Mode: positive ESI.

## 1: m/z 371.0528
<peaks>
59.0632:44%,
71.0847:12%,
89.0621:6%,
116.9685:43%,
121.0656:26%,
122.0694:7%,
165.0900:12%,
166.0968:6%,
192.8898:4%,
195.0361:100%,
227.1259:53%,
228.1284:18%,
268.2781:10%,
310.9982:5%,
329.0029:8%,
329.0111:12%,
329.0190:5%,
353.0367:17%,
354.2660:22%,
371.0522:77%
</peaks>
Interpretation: Likely metal adduct ion. This scan alone may not settle the call. Estimated probability 0.73. RT 1.7 min.

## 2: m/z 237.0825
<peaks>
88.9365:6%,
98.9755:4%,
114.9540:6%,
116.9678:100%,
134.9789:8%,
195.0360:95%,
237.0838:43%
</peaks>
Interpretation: Reads as calcium adduct ion (CaC8H21O3S+). Estimated probability 0.93. RT 1.7 min.

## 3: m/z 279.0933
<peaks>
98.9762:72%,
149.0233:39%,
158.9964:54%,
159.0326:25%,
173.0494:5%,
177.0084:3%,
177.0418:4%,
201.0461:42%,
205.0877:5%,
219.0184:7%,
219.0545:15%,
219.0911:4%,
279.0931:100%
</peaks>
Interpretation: Composition C18H16OP+; not identified further. Much of the strong signal is not assigned to this ion. RT 1.7 min.

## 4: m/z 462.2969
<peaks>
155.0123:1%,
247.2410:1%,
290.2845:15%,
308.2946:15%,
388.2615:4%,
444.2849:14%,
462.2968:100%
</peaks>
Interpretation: A weak lead: LPE O-18:3, C23H44NO6P, [M+H]+. Another ion of the same compound would help confirm this. Estimated probability 0.62. RT 1.7 min.
Peak assignments: 247.2410 C18H31+ | 290.2845 C20H36N+ loss of C3H9O6P | 308.2946 C20H38NO+ loss of C3H7O5P | 388.2615 C20H39NO4P+ loss of C3H6O2 | 462.2968 precursor

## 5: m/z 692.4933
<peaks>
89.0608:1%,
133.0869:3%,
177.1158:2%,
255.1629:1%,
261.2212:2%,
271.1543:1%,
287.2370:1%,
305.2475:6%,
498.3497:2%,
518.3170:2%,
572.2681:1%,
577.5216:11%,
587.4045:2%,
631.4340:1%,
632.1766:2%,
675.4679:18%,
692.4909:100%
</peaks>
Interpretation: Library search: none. No formula scored well. Precursor loses NH3 to 675.4679. Small ions: 133.0869 C6H13O3+, 89.0608 C4H9O2+. RT 1.7 min.

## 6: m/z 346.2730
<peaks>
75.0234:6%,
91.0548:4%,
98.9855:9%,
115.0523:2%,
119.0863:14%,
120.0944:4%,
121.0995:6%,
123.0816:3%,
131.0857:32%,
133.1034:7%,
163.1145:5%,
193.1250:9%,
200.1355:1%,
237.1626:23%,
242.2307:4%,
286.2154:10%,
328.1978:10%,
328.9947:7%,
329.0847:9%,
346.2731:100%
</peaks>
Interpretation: Ion formula probably C22H36NO2+. RT 1.7 min.

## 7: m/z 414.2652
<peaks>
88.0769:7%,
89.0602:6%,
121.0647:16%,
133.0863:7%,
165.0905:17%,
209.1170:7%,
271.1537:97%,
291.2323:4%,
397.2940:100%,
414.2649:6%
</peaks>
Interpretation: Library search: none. No formula scored well. Small ions: 89.0602 C4H9O2+, 88.0769 C4H10NO+. RT 1.7 min.

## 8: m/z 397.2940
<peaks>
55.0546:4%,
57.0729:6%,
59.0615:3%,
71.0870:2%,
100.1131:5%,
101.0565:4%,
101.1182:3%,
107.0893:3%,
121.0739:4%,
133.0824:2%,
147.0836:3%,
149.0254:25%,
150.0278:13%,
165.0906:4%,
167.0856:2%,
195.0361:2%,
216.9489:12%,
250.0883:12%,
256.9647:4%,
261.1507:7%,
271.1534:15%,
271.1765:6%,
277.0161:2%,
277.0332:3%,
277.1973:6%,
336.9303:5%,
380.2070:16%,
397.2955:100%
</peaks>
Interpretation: Composition C23H41O5+; not identified further. This scan alone may not settle the call. RT 1.7 min.

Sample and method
Source: Mus musculus
Run details: genotype: wild type; strain: BTBR; material: sciatic nerve; method: QTOF positive mode; time: 36 weeks of age; treatment: high-fat diet (54% kcal lard)
Title: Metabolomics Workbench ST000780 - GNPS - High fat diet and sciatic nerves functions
Tags: Metabolomics Workbench, ST000780, MS analysis
Repository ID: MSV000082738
